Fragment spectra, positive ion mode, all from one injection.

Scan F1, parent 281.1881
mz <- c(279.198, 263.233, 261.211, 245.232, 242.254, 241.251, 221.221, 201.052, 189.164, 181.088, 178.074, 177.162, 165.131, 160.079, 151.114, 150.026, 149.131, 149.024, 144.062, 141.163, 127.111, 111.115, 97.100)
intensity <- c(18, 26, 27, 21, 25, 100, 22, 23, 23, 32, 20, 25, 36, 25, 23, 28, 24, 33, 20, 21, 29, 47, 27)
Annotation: Best ion formula, uncertain: C18H26NaO+. This ion alone may not settle the call. Eluted at 6.9 min.

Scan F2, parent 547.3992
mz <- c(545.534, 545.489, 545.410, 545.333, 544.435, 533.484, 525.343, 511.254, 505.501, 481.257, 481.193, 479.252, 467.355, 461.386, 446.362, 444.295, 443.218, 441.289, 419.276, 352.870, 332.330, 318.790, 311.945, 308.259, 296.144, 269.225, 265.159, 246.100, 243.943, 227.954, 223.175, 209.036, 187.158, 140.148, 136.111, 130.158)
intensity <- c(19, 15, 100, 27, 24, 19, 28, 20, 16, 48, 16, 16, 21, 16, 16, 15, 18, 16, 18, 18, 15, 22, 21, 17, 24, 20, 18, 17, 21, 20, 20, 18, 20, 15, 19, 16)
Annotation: Best ion formula, uncertain: C33H55O6+. A better scan would help confirm this. Eluted at 11.0 min.

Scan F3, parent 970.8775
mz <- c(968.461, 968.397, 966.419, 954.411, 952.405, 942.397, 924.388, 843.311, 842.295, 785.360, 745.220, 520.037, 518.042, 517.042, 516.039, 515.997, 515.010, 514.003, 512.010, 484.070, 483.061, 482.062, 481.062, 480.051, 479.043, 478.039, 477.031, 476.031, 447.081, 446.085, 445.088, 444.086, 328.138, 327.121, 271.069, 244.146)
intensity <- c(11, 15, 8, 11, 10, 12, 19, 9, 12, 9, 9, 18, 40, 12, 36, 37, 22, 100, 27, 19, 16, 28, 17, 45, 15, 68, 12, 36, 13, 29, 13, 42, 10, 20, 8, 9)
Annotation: Best ion formula, uncertain: C62H116NO6+. Eluted at 6.6 min.

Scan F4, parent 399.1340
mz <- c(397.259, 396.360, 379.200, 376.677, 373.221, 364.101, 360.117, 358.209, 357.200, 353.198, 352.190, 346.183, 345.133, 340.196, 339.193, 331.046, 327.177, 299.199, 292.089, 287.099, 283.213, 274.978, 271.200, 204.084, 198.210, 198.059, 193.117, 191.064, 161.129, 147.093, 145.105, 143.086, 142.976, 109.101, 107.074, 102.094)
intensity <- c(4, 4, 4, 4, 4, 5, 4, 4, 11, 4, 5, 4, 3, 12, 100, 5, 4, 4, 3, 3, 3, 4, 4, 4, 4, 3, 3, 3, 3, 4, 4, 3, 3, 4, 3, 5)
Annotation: Best ion formula, uncertain: C24H19N2O4+. A better scan would help confirm this. Much of the strong signal is not assigned to this ion. Eluted at 4.2 min.

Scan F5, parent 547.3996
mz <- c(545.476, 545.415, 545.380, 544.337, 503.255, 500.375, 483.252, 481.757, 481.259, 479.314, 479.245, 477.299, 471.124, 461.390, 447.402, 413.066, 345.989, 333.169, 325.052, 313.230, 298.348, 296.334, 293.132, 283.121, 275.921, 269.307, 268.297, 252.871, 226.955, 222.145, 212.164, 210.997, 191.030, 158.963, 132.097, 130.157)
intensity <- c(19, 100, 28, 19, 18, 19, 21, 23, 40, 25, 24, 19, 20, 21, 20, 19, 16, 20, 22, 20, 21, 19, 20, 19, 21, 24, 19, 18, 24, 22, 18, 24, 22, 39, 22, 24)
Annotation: Best ion formula, uncertain: C33H55O6+. A better scan would help confirm this. Eluted at 11.0 min.

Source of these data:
Sample origin: Cyanobacteria
Acquired on: maXis
Study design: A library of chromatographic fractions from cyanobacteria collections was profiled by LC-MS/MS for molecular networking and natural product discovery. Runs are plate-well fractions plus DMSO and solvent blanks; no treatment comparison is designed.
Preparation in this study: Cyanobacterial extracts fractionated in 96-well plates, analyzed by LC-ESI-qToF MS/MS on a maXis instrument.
Method: LC-ESI-qToF MS/MS, maXis
Study: Cyanobacteria
Accession: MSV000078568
